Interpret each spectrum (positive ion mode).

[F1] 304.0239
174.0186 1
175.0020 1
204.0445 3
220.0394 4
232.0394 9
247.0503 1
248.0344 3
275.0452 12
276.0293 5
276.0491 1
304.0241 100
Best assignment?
Reads as metal adduct ion. Elutes at 2489 s.

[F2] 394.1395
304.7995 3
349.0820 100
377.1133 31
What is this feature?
Likely formula C21H19N3O5 ([M+H]+, ion C21H20N3O5+). Elutes at 2491 s.
Peak formulas, by exact mass: m/z 349.0820 C19H13N2O5+ (loss of C2H7N); m/z 377.1133 C21H17N2O5+ (loss of NH3)

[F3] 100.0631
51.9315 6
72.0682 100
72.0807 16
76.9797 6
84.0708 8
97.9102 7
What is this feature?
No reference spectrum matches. Formula: undetermined. Precursor loses CO to 72.0682. Elutes at 2495 s.

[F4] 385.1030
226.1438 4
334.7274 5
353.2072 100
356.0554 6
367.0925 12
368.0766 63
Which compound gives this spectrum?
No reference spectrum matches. Formula: undetermined. Precursor loses NH3 to 368.0766, H2O to 367.0925. Elutes at 2523 s.

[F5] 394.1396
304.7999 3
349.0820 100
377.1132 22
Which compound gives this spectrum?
Likely formula C21H19N3O5 ([M+H]+, ion C21H20N3O5+). Elutes at 2524 s.
Peak formulas, by exact mass: m/z 349.0820 C19H13N2O5+ (loss of C2H7N); m/z 377.1132 C21H17N2O5+ (loss of NH3)

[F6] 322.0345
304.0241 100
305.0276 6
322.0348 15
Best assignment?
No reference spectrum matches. Tentative formulas, best first: C9H12N3O8S+ (85% of fragment height). Precursor loses H2O to 304.0241. Elutes at 2529 s.

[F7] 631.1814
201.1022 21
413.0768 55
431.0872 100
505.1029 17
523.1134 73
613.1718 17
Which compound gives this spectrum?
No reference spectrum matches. Tentative formulas, best first: C22H35N2O19+ (100% of fragment height). Precursor loses H2O to 613.1718. Elutes at 2530 s.

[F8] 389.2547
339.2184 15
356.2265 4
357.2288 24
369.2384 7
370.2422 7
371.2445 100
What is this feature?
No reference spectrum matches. Tentative formulas, best first: C20H37O7+ (61% of fragment height); C21H33N4O3+ (61% of fragment height). If right, neutral C20H36O7, [M+H]+. Under C20H37O7+: fragments: 371.2445 C20H35O6+, 357.2288 C19H33O6+, 339.2184 C19H31O5+. Precursor loses H2O to 371.2445, CH4O to 357.2288. Elutes at 2614 s.

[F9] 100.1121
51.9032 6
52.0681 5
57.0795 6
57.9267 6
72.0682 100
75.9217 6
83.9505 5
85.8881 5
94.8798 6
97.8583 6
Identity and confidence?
Ion formula probably C6H14N+. Much of the strong signal is not assigned to this ion. Elutes at 2620 s.

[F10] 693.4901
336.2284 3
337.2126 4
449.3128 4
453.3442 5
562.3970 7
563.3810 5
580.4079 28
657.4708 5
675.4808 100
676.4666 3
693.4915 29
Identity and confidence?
Ion formula probably C36H65N6O7+. Elutes at 2666 s.
Peak formulas, by exact mass: m/z 453.3442 C24H45N4O4+; m/z 657.4708 C36H61N6O5+ (loss of 2 H2O); m/z 675.4808 C36H63N6O6+ (loss of H2O); m/z 693.4915 precursor

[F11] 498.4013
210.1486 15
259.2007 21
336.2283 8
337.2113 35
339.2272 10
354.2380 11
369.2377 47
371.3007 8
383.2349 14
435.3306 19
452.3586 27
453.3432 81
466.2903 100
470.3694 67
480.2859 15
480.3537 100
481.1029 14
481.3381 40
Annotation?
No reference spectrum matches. Formula: undetermined. Precursor loses C2H4 to 470.3694, C2H7N to 453.3432, C2H6O to 452.3586. Elutes at 2669 s.

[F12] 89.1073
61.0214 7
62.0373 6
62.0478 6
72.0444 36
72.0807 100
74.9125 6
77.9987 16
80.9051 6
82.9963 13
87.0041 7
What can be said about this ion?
Tentatively Putrescine, NCCCCN (C4H12N2, [M+H]+). Elutes at 2724 s.
Chance of each structure for C4H12N2 [M+H]+: 0.59 Putrescine, NCCCCN; 0.41 not listed
Peak formulas, by exact mass: m/z 72.0807 C4H10N+ (loss of NH3)

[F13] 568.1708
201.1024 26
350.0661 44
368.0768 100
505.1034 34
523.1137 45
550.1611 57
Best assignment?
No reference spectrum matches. Tentative formulas, best first: C31H26N3O8+ (100% of fragment height). Precursor loses H2O to 550.1611, C2H7N to 523.1137. Elutes at 2775 s.

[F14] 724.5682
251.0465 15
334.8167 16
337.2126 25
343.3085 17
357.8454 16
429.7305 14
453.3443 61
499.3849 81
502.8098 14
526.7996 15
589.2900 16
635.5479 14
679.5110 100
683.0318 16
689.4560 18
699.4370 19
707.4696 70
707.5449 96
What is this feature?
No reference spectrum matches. Tentative formulas, best first: C40H79NNaO8+ (51% of fragment height). Precursor loses NH3 to 707.5449, C2H7N to 679.5110. Elutes at 2782 s.

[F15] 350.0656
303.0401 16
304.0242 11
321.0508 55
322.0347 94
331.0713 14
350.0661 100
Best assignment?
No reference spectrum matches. Formula: undetermined. Precursor loses C2H4 to 322.0347, C2H6O to 304.0242. Elutes at 2823 s.

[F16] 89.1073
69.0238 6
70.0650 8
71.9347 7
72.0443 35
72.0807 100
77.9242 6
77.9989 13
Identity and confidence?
Tentatively Putrescine, NCCCCN (C4H12N2, [M+H]+). Class: Organonitrogen compounds. Elutes at 2862 s.
Chance of each structure for C4H12N2 [M+H]+: 0.59 Putrescine, NCCCCN; 0.41 not listed
Peak formulas, by exact mass: m/z 72.0807 C4H10N+ (loss of NH3)

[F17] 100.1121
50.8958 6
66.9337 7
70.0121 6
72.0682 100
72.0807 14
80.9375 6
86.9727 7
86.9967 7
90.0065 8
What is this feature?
Ion formula probably C6H14N+. This ion alone may not settle the call. Much of the strong signal is not assigned to this ion. Elutes at 2866 s.

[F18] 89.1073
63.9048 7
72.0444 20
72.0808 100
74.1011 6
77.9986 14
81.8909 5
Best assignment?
Tentatively Putrescine, NCCCCN (C4H12N2, [M+H]+). Elutes at 2930 s.
Chance of each structure for C4H12N2 [M+H]+: 0.59 Putrescine, NCCCCN; 0.41 not listed
Peak formulas, by exact mass: m/z 72.0808 C4H10N+ (loss of NH3)

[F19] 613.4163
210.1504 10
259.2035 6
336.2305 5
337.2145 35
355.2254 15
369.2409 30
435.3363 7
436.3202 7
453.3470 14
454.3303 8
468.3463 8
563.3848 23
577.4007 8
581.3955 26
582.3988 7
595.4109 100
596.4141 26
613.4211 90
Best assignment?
Likely formula C31H56N4O8 ([M+H]+, ion C31H57N4O8+). Elutes at 2945 s.

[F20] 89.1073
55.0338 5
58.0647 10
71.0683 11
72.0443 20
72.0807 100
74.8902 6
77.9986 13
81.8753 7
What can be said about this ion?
Tentatively Putrescine, NCCCCN (C4H12N2, [M+H]+). Elutes at 3000 s.
Chance of each structure for C4H12N2 [M+H]+: 0.59 Putrescine, NCCCCN; 0.41 not listed
Peak formulas, by exact mass: m/z 58.0647 C3H8N+ (loss of CH5N); m/z 72.0807 C4H10N+ (loss of NH3)

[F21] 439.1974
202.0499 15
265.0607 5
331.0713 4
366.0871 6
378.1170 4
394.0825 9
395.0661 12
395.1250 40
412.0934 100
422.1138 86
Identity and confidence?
Ion formula probably C23H27N4O5+. This scan alone may not settle the call. Much of the strong signal is not assigned to this ion. Elutes at 3032 s.

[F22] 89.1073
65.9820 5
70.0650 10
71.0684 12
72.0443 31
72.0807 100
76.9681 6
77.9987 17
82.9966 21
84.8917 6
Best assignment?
Tentatively Putrescine, NCCCCN (C4H12N2, [M+H]+). Elutes at 3035 s.
Chance of each structure for C4H12N2 [M+H]+: 0.59 Putrescine, NCCCCN; 0.41 not listed
Peak formulas, by exact mass: m/z 72.0807 C4H10N+ (loss of NH3)

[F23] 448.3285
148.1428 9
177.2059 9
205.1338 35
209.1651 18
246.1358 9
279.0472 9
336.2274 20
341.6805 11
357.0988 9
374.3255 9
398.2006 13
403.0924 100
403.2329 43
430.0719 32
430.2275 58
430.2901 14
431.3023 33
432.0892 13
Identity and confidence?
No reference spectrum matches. Formula: undetermined. Precursor loses NH3 to 431.3023. Elutes at 3094 s.

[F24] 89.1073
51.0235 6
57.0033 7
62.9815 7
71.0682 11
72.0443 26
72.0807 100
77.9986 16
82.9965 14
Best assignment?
Tentatively Putrescine, NCCCCN (C4H12N2, [M+H]+). Elutes at 3103 s.
Chance of each structure for C4H12N2 [M+H]+: 0.59 Putrescine, NCCCCN; 0.41 not listed
Peak formulas, by exact mass: m/z 72.0807 C4H10N+ (loss of NH3)

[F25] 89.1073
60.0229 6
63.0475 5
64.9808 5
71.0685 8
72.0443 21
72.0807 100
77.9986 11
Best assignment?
Tentatively Putrescine, NCCCCN (C4H12N2, [M+H]+). Elutes at 3138 s.
Chance of each structure for C4H12N2 [M+H]+: 0.59 Putrescine, NCCCCN; 0.41 not listed
Peak formulas, by exact mass: m/z 72.0807 C4H10N+ (loss of NH3)

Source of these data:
Source given for the study: environmental samples
Instrument: LTQ Orbitrap Velos Pro
Setting: Alex Branch stream
Microcosm type: abiotic
Material: stream water
Health: hydraulic fracturing impacted
Time: day 28
Treatment: DBNPA biocide
Title: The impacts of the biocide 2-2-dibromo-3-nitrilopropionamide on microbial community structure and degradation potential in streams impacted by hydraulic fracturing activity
